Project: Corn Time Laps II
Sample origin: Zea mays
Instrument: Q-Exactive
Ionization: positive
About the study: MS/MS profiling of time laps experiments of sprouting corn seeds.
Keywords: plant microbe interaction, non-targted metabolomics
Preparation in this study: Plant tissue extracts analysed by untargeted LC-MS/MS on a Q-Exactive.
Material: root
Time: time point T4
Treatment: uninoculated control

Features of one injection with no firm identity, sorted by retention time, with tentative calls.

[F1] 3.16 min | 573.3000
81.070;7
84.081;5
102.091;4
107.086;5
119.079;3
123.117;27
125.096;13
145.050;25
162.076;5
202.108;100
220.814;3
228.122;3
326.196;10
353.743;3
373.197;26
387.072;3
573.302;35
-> Small ions: 123.117 C9H15+, 107.086 C8H11+, 81.070 C6H9+. Formula: undetermined. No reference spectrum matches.

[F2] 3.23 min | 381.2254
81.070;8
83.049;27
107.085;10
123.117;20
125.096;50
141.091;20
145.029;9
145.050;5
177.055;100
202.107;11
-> Small ions: 125.096 C8H13O+, 123.117 C9H15+, 107.085 C8H11+, 81.070 C6H9+. Tentative formulas, best first: C21H33O6+, score 0.23; C19H34NaO6+, score 0.16. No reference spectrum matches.

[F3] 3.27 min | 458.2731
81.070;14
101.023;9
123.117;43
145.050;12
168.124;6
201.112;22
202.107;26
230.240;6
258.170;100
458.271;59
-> Small ions: 168.124 C7H14N5+, 123.117 C9H15+, 101.023 C4H5O3+, 81.070 C6H9+. Tentative formulas, best first: C23H40NO8+, score 0.18. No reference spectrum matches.

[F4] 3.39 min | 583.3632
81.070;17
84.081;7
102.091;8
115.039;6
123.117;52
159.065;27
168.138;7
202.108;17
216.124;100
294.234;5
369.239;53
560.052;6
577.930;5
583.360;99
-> Small ions: 123.117 C9H15+, 115.039 C5H7O3+, 84.081 C5H10N+, 81.070 C6H9+. Formula: undetermined. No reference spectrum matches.

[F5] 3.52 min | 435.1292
81.070;3
102.091;3
123.116;2
270.053;4
284.066;3
299.055;4
315.049;20 = C16H11O7+
316.058;8
330.072;3
331.081;100 = C17H15O7+
331.122;3
403.104;5 = C20H19O9+ loss of CH4O
435.129;45 = precursor
-> Tentative composition C21H23O10+.

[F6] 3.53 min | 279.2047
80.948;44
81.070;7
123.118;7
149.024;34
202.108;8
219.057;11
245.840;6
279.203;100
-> Ion formula C14H28N2NaO2+; adduct and structure open. Another ion of the same compound would help confirm this.

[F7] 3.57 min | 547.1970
89.060;6
119.049;15 = C8H7O+
147.044;100 = C9H7O2+
167.070;5 = C9H11O3+
207.258;3
229.084;4
231.102;5 = C14H15O3+
323.128;4 = C20H19O4+
383.150;42 = C22H23O6+
-> Tentative composition C31H31O9+.

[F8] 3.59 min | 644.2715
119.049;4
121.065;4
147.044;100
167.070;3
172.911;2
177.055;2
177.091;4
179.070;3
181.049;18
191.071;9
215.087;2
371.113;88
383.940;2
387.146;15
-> Tentative formulas, best first: C33H42NO12+, score 0.47. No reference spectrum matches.

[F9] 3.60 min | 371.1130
81.070;3
91.054;3
119.049;12 = C8H7O+
123.117;7
147.044;100 = C9H7O2+
181.050;26 = C9H9O4+
202.108;9
371.113;20 = precursor
-> Ion C20H19O7+, likely [M+H]+ of C20H18O7; structure open.
Ranked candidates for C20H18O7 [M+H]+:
COc1cc(C=CC(=O)OC(=O)C=Cc2ccc(O)cc2)cc(OC)c1O: 0.09
COc1cc(C=CC(=O)Oc2ccc(C=CC(=O)O)cc2)cc(OC)c1O (in silico): 0.05
COc1cc(C=CC(=O)O)cc(OC)c1OC(=O)C=Cc1ccc(O)cc1 (in silico): 0.03
none of these: 0.83

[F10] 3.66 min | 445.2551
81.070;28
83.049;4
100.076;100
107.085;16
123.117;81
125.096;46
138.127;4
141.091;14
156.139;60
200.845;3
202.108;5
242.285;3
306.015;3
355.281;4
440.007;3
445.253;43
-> Small ions: 156.139 C9H18NO+, 125.096 C8H13O+, 123.117 C9H15+, 107.085 C8H11+, 81.070 C6H9+. Tentative formulas, best first: C21H37N2O8+, score 0.35. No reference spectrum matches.

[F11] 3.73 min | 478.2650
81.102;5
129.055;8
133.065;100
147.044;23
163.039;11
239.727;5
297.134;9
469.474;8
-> Tentative formulas, best first: C22H40NO10+, score 0.55. The first would be C22H36O10 as [M+NH4]+. Assuming C22H40NO10+: main product ions: 163.039 C9H7O3+, 147.044 C9H7O2+, 133.065 C9H9O+, 129.055 C6H9O3+. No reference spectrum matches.

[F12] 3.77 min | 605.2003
231.063;8 = C11H12NaO4+
232.070;82 = C11H13NaO4+•
240.138;5
241.056;5 = C7H13O9+
395.109;10 = C20H20NaO7+
602.233;7
605.202;100 = precursor
-> Tentative composition C31H34NaO11+.

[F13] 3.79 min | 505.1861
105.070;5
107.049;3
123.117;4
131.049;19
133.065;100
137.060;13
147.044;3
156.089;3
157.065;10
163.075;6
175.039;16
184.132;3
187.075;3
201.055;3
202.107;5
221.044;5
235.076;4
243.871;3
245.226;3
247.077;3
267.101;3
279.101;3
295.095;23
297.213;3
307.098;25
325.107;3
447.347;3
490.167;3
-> Small ions: 105.070 C8H9+. Tentative formulas, best first: C29H29O8+, score 0.48; C21H33N2O10S+, score 0.12. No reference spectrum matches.

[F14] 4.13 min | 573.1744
78.067;1
132.824;1
171.042;2 = C9H8NaO2+
185.022;5 = C9H6NaO3+
186.029;5 = C9H7NaO3+•
202.060;39 = C10H11NaO3+•
213.052;5 = C11H10NaO3+
230.055;35 = C11H11NaO4+•
231.065;2
282.087;5
302.772;2
393.096;21
409.126;17
573.174;100 = precursor
-> Tentative composition C30H30NaO10+.

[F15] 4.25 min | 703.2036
119.049;3
147.044;73 = C9H7O2+
149.060;2
153.019;3
177.055;9 = C10H9O3+
209.081;9 = C11H13O4+
270.052;2
315.049;14 = C16H11O7+
316.058;3
329.065;17 = C17H13O7+
331.081;100 = C17H15O7+
489.118;9 = C27H21O9+
521.143;2
-> Tentative composition C37H35O14+.

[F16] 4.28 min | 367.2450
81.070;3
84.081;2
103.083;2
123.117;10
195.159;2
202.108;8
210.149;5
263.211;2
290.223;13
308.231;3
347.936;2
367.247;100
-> Small ions: 123.117 C9H15+, 84.081 C5H10N+, 81.070 C6H9+. Commonly read as 84.081 (lysine or pipecolate immonium), though other structures fit. Formula: undetermined. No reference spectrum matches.

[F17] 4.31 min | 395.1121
123.117;5 = C9H15+
127.117;3
140.935;3
185.021;8 = C9H6NaO3+
200.044;100 = C10H9NaO3+•
201.052;24 = C10H10NaO3+
202.107;6
231.063;34 = C11H12NaO4+
239.021;4
264.303;4
290.223;5
362.656;3
392.260;4
395.111;20 = precursor
-> Tentative composition C20H20NaO7+.

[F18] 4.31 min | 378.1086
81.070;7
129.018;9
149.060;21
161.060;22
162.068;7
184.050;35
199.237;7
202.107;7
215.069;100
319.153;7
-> Tentative formulas, best first: C20H16N3O5+, score 0.65. The first would be C20H15N3O5 as [M+H]+. Assuming C20H16N3O5+: fragment formulas: 184.050 C10H6N3O+, 161.060 C10H9O2+, 149.060 C9H9O2+, 129.018 C5H5O4+, 81.070 C6H9+. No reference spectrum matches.

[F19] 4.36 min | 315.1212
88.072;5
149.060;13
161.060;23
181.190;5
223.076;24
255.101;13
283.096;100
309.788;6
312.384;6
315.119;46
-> Neutral losses: CH4O to 283.096, C2H4O2 to 255.101. Tentative formulas, best first: C18H19O5+, score 0.31. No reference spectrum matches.
